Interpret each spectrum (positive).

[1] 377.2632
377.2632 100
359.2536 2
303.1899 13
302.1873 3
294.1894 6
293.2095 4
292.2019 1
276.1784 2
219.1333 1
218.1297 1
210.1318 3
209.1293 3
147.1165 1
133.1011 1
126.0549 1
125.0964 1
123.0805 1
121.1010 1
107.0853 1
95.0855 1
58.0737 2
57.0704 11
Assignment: Neutral losses: H2O to 359.2536. Ion formula C21H34N3O3+; adduct and structure open. The selected precursor is its M+1 isotope peak. Retention time: 4.6 min.

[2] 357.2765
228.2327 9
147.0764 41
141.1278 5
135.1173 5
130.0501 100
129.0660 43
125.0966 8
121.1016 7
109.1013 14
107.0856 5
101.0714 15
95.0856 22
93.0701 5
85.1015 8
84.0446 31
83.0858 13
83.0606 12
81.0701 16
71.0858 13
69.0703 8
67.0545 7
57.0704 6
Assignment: Tentatively Gln-C14:0, CCCCCCCCCCCCCC(=O)NC(CCC(N)=O)C(=O)O or a related isomer (C19H36N2O4, [M+H]+). Class: Carboxylic acids and derivatives. Retention time: 5.0 min.
Candidates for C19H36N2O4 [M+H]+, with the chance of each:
  Gln-C14:0, CCCCCCCCCCCCCC(=O)NC(CCC(N)=O)C(=O)O: 0.65
  5-amino-5-oxo-4-(tetradecanoylamino)pentanoic acid, CCCCCCCCCCCCCC(=O)NC(CCC(=O)O)C(N)=O: 0.03
  not listed: 0.32

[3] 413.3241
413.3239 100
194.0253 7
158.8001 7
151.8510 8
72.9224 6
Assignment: Ion formula C22H46NaO5+; adduct and structure open. This ion alone may not settle the call. Retention time: 6.6 min.

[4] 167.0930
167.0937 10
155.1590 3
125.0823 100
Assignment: Neutral losses: C2H2O to 125.0823. Likely formula C7H10N4O ([M+H]+, ion C7H11N4O+). A better scan would help confirm this. Retention time: 7.4 min.
Candidates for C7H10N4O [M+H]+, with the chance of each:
  CC(=O)Nc1ncc(C)c(N)n1 (in silico): 0.11
  CC(=O)Nc1nnc(C)c(C)n1 (in silico): 0.07
  not listed: 0.82

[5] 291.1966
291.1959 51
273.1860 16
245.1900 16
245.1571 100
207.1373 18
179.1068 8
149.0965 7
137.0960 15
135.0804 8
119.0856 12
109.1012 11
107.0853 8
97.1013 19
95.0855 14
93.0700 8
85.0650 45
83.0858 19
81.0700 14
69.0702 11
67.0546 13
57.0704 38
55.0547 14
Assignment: Neutral losses: H2O to 273.1860, CH2O2 to 245.1900. Best ion formula, uncertain: C18H27O3+. Retention time: 4.8 min.

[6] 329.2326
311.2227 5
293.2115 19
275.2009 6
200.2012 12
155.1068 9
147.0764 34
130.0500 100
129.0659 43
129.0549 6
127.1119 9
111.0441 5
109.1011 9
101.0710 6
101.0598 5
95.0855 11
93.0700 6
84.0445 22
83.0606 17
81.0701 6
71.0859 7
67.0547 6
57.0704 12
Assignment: Neutral losses: 2 H2O to 293.2115. Ion formula C18H33O5+; adduct and structure open. This ion alone may not settle the call. Much of the strong signal is not assigned to this ion. Retention time: 4.5 min.

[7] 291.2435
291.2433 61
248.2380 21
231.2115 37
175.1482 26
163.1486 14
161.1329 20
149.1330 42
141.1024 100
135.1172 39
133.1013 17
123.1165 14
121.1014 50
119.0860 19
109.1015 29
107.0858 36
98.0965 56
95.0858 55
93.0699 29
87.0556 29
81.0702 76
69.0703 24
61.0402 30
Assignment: Neutral losses: HNCO to 248.2380. Best ion formula, uncertain: C18H31N2O+. Retention time: 5.1 min.

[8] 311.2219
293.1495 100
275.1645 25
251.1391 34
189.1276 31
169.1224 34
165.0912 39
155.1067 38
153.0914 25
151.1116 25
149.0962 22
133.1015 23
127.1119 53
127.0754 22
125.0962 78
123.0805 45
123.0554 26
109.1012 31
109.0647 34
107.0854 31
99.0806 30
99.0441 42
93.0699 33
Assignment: Ion formula C18H31O4+; adduct and structure open. Retention time: 2.7 min.

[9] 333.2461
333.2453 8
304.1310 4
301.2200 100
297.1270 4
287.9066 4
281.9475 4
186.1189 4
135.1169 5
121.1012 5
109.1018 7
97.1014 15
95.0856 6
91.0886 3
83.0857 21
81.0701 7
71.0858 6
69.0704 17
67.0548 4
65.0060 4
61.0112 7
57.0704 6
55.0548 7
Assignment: Neutral losses: CH4O to 301.2200. Fragments with one fitting formula: 97.1014 C7H13+, 83.0857 C6H11+, 81.0701 C6H9+, 71.0858 C5H11+, 69.0704 C5H9+. Candidate ion formulas, none certain: C18H37O3S+ (67% of fragment height). The first would be C18H36O3S as [M+H]+. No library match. Retention time: 5.7 min.

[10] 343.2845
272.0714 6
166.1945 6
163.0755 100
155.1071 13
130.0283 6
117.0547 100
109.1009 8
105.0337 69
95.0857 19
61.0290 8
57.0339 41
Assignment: Best ion formula, uncertain: C20H39O4+. Retention time: 5.8 min.

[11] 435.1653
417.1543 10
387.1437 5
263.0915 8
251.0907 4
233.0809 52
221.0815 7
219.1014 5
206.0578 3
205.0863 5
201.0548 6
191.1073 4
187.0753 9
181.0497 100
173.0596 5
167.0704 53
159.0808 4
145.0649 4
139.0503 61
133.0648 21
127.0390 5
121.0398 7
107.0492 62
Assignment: Tentatively Ciwujiatone, COc1cc(C(=O)C2COC(c3cc(OC)c(O)c(OC)c3)C2CO)cc(OC)c1O or a related isomer (C22H26O9, [M+H]+). Class: Furanoid lignans. Retention time: 3.1 min.
Candidates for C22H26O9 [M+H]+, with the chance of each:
  Ciwujiatone, COc1cc(C(=O)C2COC(c3cc(OC)c(O)c(OC)c3)C2CO)cc(OC)c1O: 0.39
  not listed: 0.61

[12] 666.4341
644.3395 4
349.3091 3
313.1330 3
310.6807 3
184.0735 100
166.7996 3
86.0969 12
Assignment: Best ion formula, uncertain: C33H65NO10P+. Class: Glycerophospholipids. Retention time: 5.8 min.

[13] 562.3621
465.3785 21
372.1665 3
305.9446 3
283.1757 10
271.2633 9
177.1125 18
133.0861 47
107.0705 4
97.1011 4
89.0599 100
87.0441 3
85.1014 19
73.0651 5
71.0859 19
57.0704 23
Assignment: Likely formula C25H52O10S ([M+NH4]+, ion C25H56NO10S+). Class: Organic sulfuric acids and derivatives. Retention time: 5.6 min.
Candidates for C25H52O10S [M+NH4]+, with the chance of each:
  CCCCCCCCCCCCCOCCOCCOCCOCCOCCOCCOS(=O)(=O)O: 0.47
  not listed: 0.53

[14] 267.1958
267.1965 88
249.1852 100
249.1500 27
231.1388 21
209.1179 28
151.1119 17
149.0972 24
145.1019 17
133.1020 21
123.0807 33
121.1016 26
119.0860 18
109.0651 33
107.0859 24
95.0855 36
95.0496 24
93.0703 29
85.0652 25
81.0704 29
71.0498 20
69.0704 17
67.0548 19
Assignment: Neutral losses: H2O to 249.1852. Ion formula C16H27O3+; adduct and structure open. A better scan would help confirm this. Retention time: 4.5 min.

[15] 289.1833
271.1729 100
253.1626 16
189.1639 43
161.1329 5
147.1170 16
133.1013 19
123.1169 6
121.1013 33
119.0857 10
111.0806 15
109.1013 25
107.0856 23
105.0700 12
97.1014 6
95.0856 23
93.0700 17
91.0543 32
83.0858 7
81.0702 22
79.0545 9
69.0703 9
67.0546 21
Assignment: Neutral losses: H2O to 271.1729, 2 H2O to 253.1626. Best ion formula, uncertain: C15H29O3S+. This ion alone may not settle the call. Retention time: 4.1 min.

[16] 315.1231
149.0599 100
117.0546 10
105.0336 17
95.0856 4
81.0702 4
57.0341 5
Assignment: Likely Diethylene glycol dibenzoate, O=C(OCCOCCOC(=O)c1ccccc1)c1ccccc1 (C18H18O5, [M+H]+). Retention time: 5.2 min.
Candidates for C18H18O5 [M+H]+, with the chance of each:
  Diethylene glycol dibenzoate, O=C(OCCOCCOC(=O)c1ccccc1)c1ccccc1: 0.82
  not listed: 0.18

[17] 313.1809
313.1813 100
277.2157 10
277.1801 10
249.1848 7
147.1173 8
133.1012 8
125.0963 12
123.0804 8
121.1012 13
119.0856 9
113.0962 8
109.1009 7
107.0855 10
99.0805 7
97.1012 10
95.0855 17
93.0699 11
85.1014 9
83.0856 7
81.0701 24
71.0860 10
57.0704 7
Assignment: Fragments with one fitting formula: 125.0963 C8H13O+, 121.1012 C9H13+, 95.0855 C7H11+, 93.0699 C7H9+, 81.0701 C6H9+. Candidate ion formulas, none certain: C20H25O3+ (95% of fragment height). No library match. Retention time: 4.4 min.

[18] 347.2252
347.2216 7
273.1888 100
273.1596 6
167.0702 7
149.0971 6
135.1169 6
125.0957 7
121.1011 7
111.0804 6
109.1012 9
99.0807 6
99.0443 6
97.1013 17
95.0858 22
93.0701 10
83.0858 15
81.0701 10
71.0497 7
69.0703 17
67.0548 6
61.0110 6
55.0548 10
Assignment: Fragments with one fitting formula: 97.1013 C7H13+, 95.0858 C7H11+, 93.0701 C7H9+, 83.0858 C6H11+, 69.0703 C5H9+. Candidate ion formulas, none certain: C18H35O4S+ (84% of fragment height). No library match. Retention time: 4.1 min.

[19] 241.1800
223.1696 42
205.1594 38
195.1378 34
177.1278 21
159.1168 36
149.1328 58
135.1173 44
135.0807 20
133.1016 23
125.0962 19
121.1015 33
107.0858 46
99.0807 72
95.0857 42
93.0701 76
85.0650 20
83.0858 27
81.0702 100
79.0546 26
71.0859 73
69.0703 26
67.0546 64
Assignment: Neutral losses: H2O to 223.1696, 2 H2O to 205.1594, C2H6O to 195.1378. Tentatively the lipid FA 14:2;O (C14H24O3, [M+H]+). Retention time: 4.6 min.

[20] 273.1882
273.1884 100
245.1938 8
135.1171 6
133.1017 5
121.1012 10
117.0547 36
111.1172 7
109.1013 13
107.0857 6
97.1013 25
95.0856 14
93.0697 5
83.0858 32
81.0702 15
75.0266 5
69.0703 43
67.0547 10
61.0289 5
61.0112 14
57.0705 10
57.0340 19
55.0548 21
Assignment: Neutral losses: CO to 245.1938. Fragments with one fitting formula: 97.1013 C7H13+, 83.0858 C6H11+, 81.0702 C6H9+, 69.0703 C5H9+, 57.0340 C3H5O+. Formula: undetermined. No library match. Retention time: 4.4 min.

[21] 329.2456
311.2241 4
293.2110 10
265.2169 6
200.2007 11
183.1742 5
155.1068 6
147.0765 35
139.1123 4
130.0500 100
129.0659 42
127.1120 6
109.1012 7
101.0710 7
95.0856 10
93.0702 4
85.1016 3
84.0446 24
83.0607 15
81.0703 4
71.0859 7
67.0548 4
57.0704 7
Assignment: Fragments with one fitting formula: 130.0500 C5H8NO3+, 129.0659 C5H9N2O2+, 95.0856 C7H11+, 84.0446 C4H6NO+, 83.0607 C4H7N2+. Possible markers: 84.0446 (glutamate or glutamine fragment). Formula: undetermined. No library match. Retention time: 4.5 min.

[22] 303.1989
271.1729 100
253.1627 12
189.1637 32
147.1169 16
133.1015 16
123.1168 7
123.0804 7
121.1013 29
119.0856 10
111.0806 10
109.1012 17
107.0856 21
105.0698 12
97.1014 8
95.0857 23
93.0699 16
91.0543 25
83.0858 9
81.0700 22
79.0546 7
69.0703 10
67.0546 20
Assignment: Neutral losses: CH4O to 271.1729. Fragments with one fitting formula: 109.1012 C8H13+, 95.0857 C7H11+, 91.0543 C7H7+, 81.0700 C6H9+, 67.0546 C5H7+. Possible markers: 91.0543 (benzyl or tropylium). Candidate ion formulas, none certain: C16H31O3S+ (100% of fragment height). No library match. Retention time: 4.8 min.

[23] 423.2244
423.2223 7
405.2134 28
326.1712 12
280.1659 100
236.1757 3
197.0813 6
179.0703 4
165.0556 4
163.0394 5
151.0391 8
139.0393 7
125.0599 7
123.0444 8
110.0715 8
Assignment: Neutral losses: H2O to 405.2134. Likely formula C20H30N4O6 ([M+H]+, ion C20H31N4O6+). Retention time: 2.4 min.

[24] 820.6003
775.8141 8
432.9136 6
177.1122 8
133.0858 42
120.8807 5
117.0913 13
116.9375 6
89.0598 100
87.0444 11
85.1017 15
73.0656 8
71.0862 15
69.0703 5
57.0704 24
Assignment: Likely formula C40H82O15 ([M+NH4]+, ion C40H86NO15+). Retention time: 5.7 min.
Candidates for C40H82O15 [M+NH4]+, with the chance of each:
  CCCCCCCCCCCCOCCOCCOCCOCCOCCOCCOCCOCCOCCOCCOCCOCCOCCOCCO: 0.30
  not listed: 0.70

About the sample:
Species: Homo sapiens
MS platform: Q Exactive
Material: skin swab
Study: Pharm vs Control Skin study
Tags: Skin, Metabolomics, Drugs
Accession: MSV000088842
